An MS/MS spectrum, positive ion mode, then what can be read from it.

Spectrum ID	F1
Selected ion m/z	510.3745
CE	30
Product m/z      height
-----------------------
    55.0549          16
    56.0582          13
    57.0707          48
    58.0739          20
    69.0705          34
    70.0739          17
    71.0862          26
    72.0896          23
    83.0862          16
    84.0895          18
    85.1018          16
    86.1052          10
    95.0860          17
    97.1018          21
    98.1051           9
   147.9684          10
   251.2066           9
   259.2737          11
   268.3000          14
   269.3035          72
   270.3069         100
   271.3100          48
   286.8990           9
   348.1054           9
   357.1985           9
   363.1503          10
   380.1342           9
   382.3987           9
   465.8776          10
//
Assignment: By mass alone: 97.1018 C7H13+, 95.0860 C7H11+, 85.1018 C6H13+, 83.0862 C6H11+, 71.0862 C5H11+, 69.0705 C5H9+, 55.0549 C4H7+.
